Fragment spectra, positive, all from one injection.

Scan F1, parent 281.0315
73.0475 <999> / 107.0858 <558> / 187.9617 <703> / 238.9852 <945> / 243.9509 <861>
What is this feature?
Reads as inorganic or metal-containing ion. Confidence 0.65.

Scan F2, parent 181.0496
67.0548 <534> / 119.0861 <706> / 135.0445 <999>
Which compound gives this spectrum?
Likely formula C9H8O4 ([M+H]+, ion C9H9O4+). Confidence 0.71.
Ranked candidates for C9H8O4 [M+H]+: O=C(O)Cc1ccc2c(c1)OCO2 (9%) | 1,3-benzodioxol-4-ylmethyl formate, O=COCc1cccc2c1OCO2 (5%) | Phenylmalonic acid, O=C(O)C(C(=O)O)c1ccccc1 (4%) | not listed (82%)
Peak assignments: 67.0548 = C5H7+ loss of C4H2O4 | 135.0445 = C8H7O2+ loss of CH2O2

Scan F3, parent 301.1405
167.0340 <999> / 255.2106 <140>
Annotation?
Composition C16H22NaO4+; not identified further. Another ion of the same compound would help confirm this. Confidence 0.95.
Peak assignments: 167.0340 = C8H7O4+ loss of C8H15Na

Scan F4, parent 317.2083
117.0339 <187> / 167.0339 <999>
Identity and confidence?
Composition C18H30NaO3+; not identified further. Another ion of the same compound would help confirm this. Some main peaks are unassigned, so the spectrum may be mixed.

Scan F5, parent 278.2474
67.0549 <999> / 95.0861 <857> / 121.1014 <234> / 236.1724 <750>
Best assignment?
Ion formula probably C18H32NO+. Confidence 0.72.
Peak assignments: 67.0549 = C5H7+ | 95.0861 = C7H11+ loss of C11H21NO | 121.1014 = C9H13+ loss of C9H19NO

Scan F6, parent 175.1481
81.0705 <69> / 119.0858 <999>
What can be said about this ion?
Ion formula probably C13H19+. May be an in-source fragment. Confidence 0.80.
Peak assignments: 81.0705 = C6H9+ loss of C7H10 | 119.0858 = C9H11+ loss of C4H8

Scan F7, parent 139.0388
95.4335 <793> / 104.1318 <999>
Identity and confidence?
Ion formula probably C7H7O3+. May be an in-source fragment. Some main peaks are unassigned, so the spectrum may be mixed.

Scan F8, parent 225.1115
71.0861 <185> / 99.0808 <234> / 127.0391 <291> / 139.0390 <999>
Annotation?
Ion formula probably C12H17O4+. Confidence 0.89.
Ranked candidates for C12H16O4 [M+H]+: CCOc1cc(C2OCC(C)O2)ccc1O (25%) | 6-(2,3,4-trihydroxyphenyl)hexanal, O=CCCCCCc1ccc(O)c(O)c1O (5%) | not listed (70%)
Peak assignments: 71.0861 = C5H11+ loss of C7H6O4 | 99.0808 = C6H11O+ loss of C6H6O3 | 127.0391 = C6H7O3+ loss of C6H10O | 139.0390 = C7H7O3+ loss of C5H10O

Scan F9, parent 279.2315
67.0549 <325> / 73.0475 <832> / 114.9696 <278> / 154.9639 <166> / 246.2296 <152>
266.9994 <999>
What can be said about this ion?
Composition C18H31O2+; not identified further. May be an in-source fragment. Some main peaks are unassigned, so the spectrum may be mixed.

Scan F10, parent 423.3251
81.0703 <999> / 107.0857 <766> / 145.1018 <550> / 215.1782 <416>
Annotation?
Ion formula probably C29H43O2+. Another ion of the same compound would help confirm this. Confidence 0.71.
Peak assignments: 81.0703 = C6H9+ | 107.0857 = C8H11+ | 145.1018 = C11H13+

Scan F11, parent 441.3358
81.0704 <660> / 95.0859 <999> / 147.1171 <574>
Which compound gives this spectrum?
Ion formula probably C29H45O3+. Confidence 0.72.
Peak assignments: 81.0704 = C6H9+ | 95.0859 = C7H11+ | 147.1171 = C11H15+

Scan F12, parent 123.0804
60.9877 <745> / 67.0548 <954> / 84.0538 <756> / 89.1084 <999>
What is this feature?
Ion formula probably C8H11O+. Some main peaks are unassigned, so the spectrum may be mixed.

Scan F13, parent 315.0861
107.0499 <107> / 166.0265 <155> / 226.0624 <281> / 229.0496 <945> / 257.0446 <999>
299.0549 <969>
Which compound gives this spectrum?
[M+H]+ of C17H14O6; a weak lead is Ermanin, COc1ccc(-c2oc3cc(O)cc(O)c3c(=O)c2OC)cc1 or something close to it. Confidence 0.69.
Ranked candidates for C17H14O6 [M+H]+: COc1cc(-c2oc3cccc(O)c3c(=O)c2OC)ccc1O (4%) | Ermanin, COc1ccc(-c2oc3cc(O)cc(O)c3c(=O)c2OC)cc1 (4%) | COc1c(-c2ccc(O)c(O)c2)oc2cc(O)cc(C)c2c1=O (4%) | Jaranol, COc1cc(O)c2c(=O)c(OC)c(-c3ccc(O)cc3)oc2c1 (4%) | not listed (84%)
Peak assignments: 107.0499 = C7H7O+ | 166.0265 = C8H6O4+• | 226.0624 = C14H10O3+• | 229.0496 = C13H9O4+ loss of C4H6O2 | 257.0446 = C14H9O5+ loss of C3H6O | 299.0549 = C16H11O6+ loss of CH4

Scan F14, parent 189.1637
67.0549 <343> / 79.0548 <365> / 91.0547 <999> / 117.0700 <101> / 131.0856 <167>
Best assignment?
Ion formula probably C14H21+. Confidence 0.57.
Peak assignments: 67.0549 = C5H7+ loss of C9H14 | 79.0548 = C6H7+ loss of C8H14 | 91.0547 = C7H7+ loss of C7H14 | 117.0700 = C9H9+ loss of C5H12 | 131.0856 = C10H11+ loss of C4H10

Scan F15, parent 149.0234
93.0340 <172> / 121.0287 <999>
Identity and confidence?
Composition C8H5O3+; not identified further. Confidence 1.00.
Peak assignments: 93.0340 = C6H5O+ loss of C2O2 | 121.0287 = C7H5O2+ loss of CO

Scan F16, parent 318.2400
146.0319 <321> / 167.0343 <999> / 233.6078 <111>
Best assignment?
Composition C18H33NNaO2+; not identified further. Another ion of the same compound would help confirm this.

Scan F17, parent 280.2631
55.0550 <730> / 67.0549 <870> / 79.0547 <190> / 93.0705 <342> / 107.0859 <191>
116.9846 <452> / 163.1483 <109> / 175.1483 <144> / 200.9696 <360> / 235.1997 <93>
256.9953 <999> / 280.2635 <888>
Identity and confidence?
Ion formula probably C18H34NO+. A better scan would help confirm this. Confidence 0.84.
Peak assignments: 55.0550 = C4H7+ | 67.0549 = C5H7+ | 79.0547 = C6H7+ | 93.0705 = C7H9+ loss of C11H25NO | 107.0859 = C8H11+ loss of C10H23NO | 163.1483 = C12H19+ loss of C6H15NO | 280.2635 = precursor

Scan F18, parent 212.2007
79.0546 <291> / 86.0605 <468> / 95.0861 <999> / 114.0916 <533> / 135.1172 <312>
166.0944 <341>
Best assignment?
Ion formula probably C13H26NO+. Confidence 0.59.
Peak assignments: 79.0546 = C6H7+ loss of C7H19NO | 86.0605 = C4H8NO+ loss of C9H18 | 95.0861 = C7H11+ loss of C6H15NO | 114.0916 = C6H12NO+ loss of C7H14 | 135.1172 = C10H15+ loss of C3H11NO

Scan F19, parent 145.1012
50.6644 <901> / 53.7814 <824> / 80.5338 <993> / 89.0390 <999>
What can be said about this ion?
Ion formula probably C11H13+. May be an in-source fragment. Some main peaks are unassigned, so the spectrum may be mixed.

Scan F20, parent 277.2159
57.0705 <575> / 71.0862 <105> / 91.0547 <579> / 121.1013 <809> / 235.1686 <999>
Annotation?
Ion formula probably C18H29O2+. Confidence 0.64.
Peak assignments: 57.0705 = C4H9+ | 71.0862 = C5H11+ | 91.0547 = C7H7+ loss of C11H22O2 | 121.1013 = C9H13+ loss of C9H16O2 | 235.1686 = C15H23O2+ loss of C3H6

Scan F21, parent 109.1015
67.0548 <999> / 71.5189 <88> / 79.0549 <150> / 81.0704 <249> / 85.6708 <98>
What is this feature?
Composition C8H13+; not identified further. Confidence 1.00.
Peak assignments: 67.0548 = C5H7+ loss of C3H6 | 79.0549 = C6H7+ loss of C2H6 | 81.0704 = C6H9+ loss of C2H4

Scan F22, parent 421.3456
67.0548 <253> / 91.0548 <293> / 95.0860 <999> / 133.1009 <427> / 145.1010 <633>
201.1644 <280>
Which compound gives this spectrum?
Ion formula probably C30H45O+. Confidence 0.59.
Peak assignments: 67.0548 = C5H7+ | 91.0548 = C7H7+ | 95.0860 = C7H11+ | 133.1009 = C10H13+ | 145.1010 = C11H13+ | 201.1644 = C15H21+

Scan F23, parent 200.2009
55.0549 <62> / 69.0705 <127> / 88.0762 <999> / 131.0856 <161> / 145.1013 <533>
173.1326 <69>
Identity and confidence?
Likely formula C12H25NO ([M+H]+, ion C12H26NO+). Confidence 0.86.
Ranked candidates for C12H25NO [M+H]+: Dodecanamide, CCCCCCCCCCCC(N)=O (49%) | not listed (51%)
Peak assignments: 55.0549 = C4H7+ loss of C8H19NO | 69.0705 = C5H9+ loss of C7H17NO | 88.0762 = C4H10NO+ loss of C8H16

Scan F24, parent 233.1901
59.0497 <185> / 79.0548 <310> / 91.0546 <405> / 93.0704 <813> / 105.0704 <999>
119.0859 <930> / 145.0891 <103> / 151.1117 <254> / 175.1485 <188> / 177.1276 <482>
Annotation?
Ion formula probably C16H25O+. Confidence 0.68.
Peak assignments: 59.0497 = C3H7O+ loss of C13H18 | 79.0548 = C6H7+ loss of C10H18O | 91.0546 = C7H7+ loss of C9H18O | 93.0704 = C7H9+ loss of C9H16O | 105.0704 = C8H9+ loss of C8H16O | 119.0859 = C9H11+ loss of C7H14O | 151.1117 = C10H15O+ loss of C6H10 | 175.1485 = C13H19+ loss of C3H6O | 177.1276 = C12H17O+ loss of C4H8

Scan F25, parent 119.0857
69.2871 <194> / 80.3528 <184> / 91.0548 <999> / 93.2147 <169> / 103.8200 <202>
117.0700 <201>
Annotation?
Composition C9H11+; not identified further. Confidence 1.00.
Ranked candidates for C9H12O [M+H-H2O]+: 2-Phenyl-2-propanol, CC(C)(O)c1ccccc1 (11%) | not listed (89%)
Peak assignments: 91.0548 = C7H7+ loss of C2H4

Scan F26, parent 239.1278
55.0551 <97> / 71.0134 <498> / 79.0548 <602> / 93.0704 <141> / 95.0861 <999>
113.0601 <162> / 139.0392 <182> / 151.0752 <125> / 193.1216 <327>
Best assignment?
Ion formula probably C13H19O4+. Confidence 0.73.
Ranked candidates for C13H18O4 [M+H]+: [(Z)-4-methyl-6-prop-2-enoyloxyhex-3-enyl] prop-2-enoate, C=CC(=O)OCCC=C(C)CCOC(=O)C=C (10%) | not listed (90%)
Peak assignments: 55.0551 = C4H7+ loss of C9H12O4 | 71.0134 = C3H3O2+ loss of C10H16O2 | 79.0548 = C6H7+ loss of C7H12O4 | 93.0704 = C7H9+ loss of C6H10O4 | 95.0861 = C7H11+ loss of C6H8O4 | 113.0601 = C6H9O2+ loss of C7H10O2 | 139.0392 = C7H7O3+ loss of C6H12O | 151.0752 = C9H11O2+ loss of C4H8O2 | 193.1216 = C12H17O2+ loss of CH2O2

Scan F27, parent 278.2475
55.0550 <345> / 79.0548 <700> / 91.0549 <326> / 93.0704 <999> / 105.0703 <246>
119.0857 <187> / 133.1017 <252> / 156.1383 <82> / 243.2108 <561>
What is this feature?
Ion formula probably C18H32NO+. Confidence 0.65.
Peak assignments: 55.0550 = C4H7+ | 79.0548 = C6H7+ loss of C12H25NO | 91.0549 = C7H7+ loss of C11H25NO | 93.0704 = C7H9+ loss of C11H23NO | 105.0703 = C8H9+ loss of C10H23NO | 119.0857 = C9H11+ loss of C9H21NO | 133.1017 = C10H13+ loss of C8H19NO | 156.1383 = C9H18NO+ loss of C9H14 | 243.2108 = C18H27+ loss of H2O + NH3

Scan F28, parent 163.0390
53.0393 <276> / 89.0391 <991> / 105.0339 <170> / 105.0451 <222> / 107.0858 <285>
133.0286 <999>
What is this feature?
Ion formula probably C9H7O3+. Confidence 0.77.
Peak assignments: 89.0391 = C7H5+ loss of C2H2O3 | 105.0339 = C7H5O+ loss of C2H2O2 | 133.0286 = C8H5O2+ loss of CH2O

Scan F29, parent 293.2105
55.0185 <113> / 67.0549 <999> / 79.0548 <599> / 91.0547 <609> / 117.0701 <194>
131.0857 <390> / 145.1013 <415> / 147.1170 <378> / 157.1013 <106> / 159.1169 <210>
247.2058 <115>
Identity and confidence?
Ion formula probably C18H29O3+. Confidence 0.85.
Ranked candidates for C18H28O3 [M+H]+: FA 18:4+1O, CCC=CCC1C(=O)C=CC1CCCCCCCC(=O)O (31%) | not listed (69%)
Peak assignments: 55.0185 = C3H3O+ | 67.0549 = C5H7+ | 79.0548 = C6H7+ | 91.0547 = C7H7+ | 117.0701 = C9H9+ loss of C9H20O3 | 131.0857 = C10H11+ loss of C8H18O3 | 145.1013 = C11H13+ loss of C7H16O3 | 147.1170 = C11H15+ loss of C7H14O3 | 157.1013 = C12H13+ loss of C6H16O3 | 159.1169 = C12H15+ loss of C6H14O3 | 247.2058 = C17H27O+ loss of CH2O2
